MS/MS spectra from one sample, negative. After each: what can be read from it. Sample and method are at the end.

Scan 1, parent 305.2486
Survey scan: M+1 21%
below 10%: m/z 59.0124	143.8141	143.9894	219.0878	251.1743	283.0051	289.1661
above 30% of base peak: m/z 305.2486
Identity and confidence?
Tentative composition C20H33O2-. Eluted at 160 s. Energy setting: 32.5.

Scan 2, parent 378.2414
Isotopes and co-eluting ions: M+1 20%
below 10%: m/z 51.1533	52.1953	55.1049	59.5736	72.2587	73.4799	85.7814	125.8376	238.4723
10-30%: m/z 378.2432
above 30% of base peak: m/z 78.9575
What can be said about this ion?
The ion is C18H37NO5P-. A better scan would help confirm this. Much of the strong signal is not assigned to this ion. Eluted at 160 s. Energy setting: 32.5.

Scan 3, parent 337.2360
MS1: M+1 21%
below 10%: m/z 139.0641	160.1795	216.8745	337.2366 [precursor]
10-30%: m/z 59.0123
above 30% of base peak: m/z 255.2327 [C16H31O2- (loss of C2H3NaO2)]
Identity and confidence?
Tentative composition C18H34NaO4-. This ion alone may not settle the call. Eluted at 161 s. Energy setting: 32.5.

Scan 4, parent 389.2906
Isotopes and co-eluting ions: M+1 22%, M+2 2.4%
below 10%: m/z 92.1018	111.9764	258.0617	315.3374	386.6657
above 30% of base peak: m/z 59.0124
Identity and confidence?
Tentative composition C21H41O6-. Eluted at 161 s. Energy setting: 32.5.

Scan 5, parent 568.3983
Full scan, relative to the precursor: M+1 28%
below 10%: m/z 54.9302	63.0254	92.0988	141.9240	381.9756	465.1424
10-30%: m/z 59.0124	168.0417 [C4H11NO4P-]	405.2762 [C21H42O5P-]
above 30% of base peak: m/z 78.9574	494.3612 [C25H53NO6P- (loss of C3H6O2)]
What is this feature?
Likely formula C26H56NO6P ([M+CH3COO]-, ion C28H59NO8P-). Likely class: Glycerophospholipids. Eluted at 161 s. Energy setting: 32.5.

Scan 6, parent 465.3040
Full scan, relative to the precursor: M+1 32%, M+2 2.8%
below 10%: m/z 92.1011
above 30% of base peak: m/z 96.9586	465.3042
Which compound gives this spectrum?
The ion is C27H45O4S-. Eluted at 162 s. Energy setting: 32.5.

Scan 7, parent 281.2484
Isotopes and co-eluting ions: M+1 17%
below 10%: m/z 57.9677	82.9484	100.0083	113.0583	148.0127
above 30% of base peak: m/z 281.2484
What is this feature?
The ion is C18H33O2-. Possibly formed in the source. Eluted at 163 s. Energy setting: 32.5.

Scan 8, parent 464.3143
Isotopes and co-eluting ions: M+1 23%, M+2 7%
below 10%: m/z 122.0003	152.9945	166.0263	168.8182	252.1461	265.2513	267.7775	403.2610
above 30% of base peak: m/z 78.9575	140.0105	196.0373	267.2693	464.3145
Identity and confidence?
The ion is C23H47NO6P-. Eluted at 164 s. Energy setting: 32.5.

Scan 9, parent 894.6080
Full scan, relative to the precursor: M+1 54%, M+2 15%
below 10%: m/z 699.0351
10-30%: m/z 78.9576	92.1022	124.9993	152.9950 [C3H6O5P-]	168.0420 [C4H11NO4P-]	229.1434 [C12H21O4-]	343.2482 [C19H35O5-]	599.9094	749.4948 [C39H74O11P-]
above 30% of base peak: m/z 211.1333 [C12H19O3-]	283.2645	329.2332 [C18H33O5-]	820.5692 [C43H83NO11P- (loss of C3H6O2)]
Annotation?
Tentative composition C46H89NO13P-. Eluted at 165 s. Energy setting: 32.5.

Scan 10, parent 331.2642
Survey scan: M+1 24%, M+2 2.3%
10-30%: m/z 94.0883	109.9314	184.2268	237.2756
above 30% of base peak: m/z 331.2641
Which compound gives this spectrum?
Tentative composition C22H35O2-. Possibly formed in the source. Eluted at 165 s. Energy setting: 32.5.

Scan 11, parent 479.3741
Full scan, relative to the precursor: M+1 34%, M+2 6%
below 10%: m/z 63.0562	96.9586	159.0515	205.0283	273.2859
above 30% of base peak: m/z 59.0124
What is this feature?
Tentative composition C29H51O5-. A better scan would help confirm this. Eluted at 166 s. Energy setting: 32.5.

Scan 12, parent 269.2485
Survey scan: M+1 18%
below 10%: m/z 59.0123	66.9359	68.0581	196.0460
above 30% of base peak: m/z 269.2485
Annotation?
Tentative composition C17H33O2-. Eluted at 166 s. Energy setting: 32.5.

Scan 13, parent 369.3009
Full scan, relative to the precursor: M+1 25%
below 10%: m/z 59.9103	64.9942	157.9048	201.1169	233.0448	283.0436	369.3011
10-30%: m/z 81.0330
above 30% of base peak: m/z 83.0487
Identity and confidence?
Likely formula C22H42O4 ([M-H]-, ion C22H41O4-). Much of the strong signal is not assigned to this ion. Eluted at 169 s. Energy setting: 32.5.

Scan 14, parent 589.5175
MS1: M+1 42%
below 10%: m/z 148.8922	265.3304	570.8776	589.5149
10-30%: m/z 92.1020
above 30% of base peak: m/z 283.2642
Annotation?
The ion is C36H70NaO4-. This ion alone may not settle the call. Eluted at 175 s. Energy setting: 32.5.

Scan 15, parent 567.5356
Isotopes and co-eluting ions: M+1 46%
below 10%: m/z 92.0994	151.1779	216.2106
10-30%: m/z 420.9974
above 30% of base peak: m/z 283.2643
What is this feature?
The ion is C36H71O4-. Eluted at 175 s. Energy setting: 32.5.

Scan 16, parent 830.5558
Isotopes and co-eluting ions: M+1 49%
below 10%: m/z 59.0122	78.9575	113.0956	242.8663	307.2270 [C19H31O3-]	347.0475	462.7034	489.8040	510.8137	518.7300	576.4969 [C36H66NO4-]	634.7905
above 30% of base peak: m/z 255.2330	293.2120 [C18H29O3-]
Which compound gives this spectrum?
Tentative composition C44H81NO11P-. Eluted at 178 s. Energy setting: 32.5.

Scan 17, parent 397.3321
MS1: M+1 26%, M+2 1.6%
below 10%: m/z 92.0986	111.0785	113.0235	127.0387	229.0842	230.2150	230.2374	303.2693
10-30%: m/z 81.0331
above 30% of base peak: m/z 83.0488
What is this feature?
Likely formula C24H46O4 ([M-H]-, ion C24H45O4-). Eluted at 179 s. Energy setting: 32.5.

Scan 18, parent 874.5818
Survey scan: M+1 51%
10-30%: m/z 91.0906	92.0991	92.1040	441.5362	712.6756	733.3470	872.5650
above 30% of base peak: m/z 283.2632 [C18H35O2-]	291.1979 [C21H25N-•]	309.2072
What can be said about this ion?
Likely formula C44H82NO10P ([M+CH3COO]-, ion C46H85NO12P-). A better scan would help confirm this. Eluted at 180 s. Energy setting: 32.5.

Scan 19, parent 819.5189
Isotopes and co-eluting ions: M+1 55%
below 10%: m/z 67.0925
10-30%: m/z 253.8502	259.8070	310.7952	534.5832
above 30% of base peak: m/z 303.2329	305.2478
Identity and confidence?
Tentative composition C46H76O10P-. Eluted at 183 s. Energy setting: 32.5.

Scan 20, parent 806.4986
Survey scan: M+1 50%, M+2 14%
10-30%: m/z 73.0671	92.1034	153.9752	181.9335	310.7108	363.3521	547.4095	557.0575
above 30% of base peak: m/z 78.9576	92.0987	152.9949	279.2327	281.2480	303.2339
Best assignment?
Lipid PS 38:6 (C44H74NO10P, [M-H]-); chains and positions are not fixed. Eluted at 185 s. Energy setting: 32.5.

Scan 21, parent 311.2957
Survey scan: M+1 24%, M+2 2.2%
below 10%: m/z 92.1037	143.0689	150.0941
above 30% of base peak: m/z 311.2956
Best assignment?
Tentative composition C20H39O2-. Eluted at 185 s. Energy setting: 32.5.

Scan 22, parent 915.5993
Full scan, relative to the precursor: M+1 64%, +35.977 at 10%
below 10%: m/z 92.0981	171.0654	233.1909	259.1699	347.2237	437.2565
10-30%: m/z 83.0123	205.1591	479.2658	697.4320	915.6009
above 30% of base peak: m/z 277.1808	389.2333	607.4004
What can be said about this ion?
The ion is C56H83O10-. Eluted at 186 s. Energy setting: 32.5.

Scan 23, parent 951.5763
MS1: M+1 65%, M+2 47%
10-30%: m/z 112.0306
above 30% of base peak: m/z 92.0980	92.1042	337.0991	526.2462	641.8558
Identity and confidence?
Tentative composition C56H84ClO10-. This ion alone may not settle the call. Much of the strong signal is not assigned to this ion. Eluted at 186 s. Energy setting: 32.5.

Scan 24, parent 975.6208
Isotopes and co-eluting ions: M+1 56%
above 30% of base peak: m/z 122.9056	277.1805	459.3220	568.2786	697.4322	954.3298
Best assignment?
The ion is C58H87O12-. This ion alone may not settle the call. Eluted at 186 s. Energy setting: 32.5.

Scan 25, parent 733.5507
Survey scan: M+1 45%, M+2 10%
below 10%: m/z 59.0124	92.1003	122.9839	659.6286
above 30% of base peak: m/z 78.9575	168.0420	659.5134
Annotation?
The ion is C39H78N2O8P-. Eluted at 189 s. Energy setting: 32.5.

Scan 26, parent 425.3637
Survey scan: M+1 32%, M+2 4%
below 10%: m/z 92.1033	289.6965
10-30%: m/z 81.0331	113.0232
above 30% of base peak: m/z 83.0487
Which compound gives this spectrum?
Tentative composition C26H49O4-. Much of the strong signal is not assigned to this ion. Eluted at 189 s. Energy setting: 32.5.

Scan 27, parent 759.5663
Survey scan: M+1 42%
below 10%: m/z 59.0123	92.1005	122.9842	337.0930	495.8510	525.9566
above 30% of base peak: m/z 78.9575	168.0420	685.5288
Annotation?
The ion is C41H80N2O8P-. Eluted at 190 s. Energy setting: 32.5.

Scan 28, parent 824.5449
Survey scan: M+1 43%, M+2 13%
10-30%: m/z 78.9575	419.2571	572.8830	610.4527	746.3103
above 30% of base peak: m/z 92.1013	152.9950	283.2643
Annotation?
The ion is C45H79NO10P-. Eluted at 194 s. Energy setting: 32.5.

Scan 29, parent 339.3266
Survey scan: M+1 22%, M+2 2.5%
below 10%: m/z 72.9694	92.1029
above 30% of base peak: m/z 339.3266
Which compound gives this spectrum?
The ion is C22H43O2-. A better scan would help confirm this. Eluted at 195 s. Energy setting: 32.5.

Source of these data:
Sample origin: Homo sapiens
Instrument: Thermo Q Exactive Orbitrap
Method: lipidomics, negative mode
Material: cultured CD34+-derived reticulocytes
Extract: MeOH:MeCN:H2O (5:3:2)
Data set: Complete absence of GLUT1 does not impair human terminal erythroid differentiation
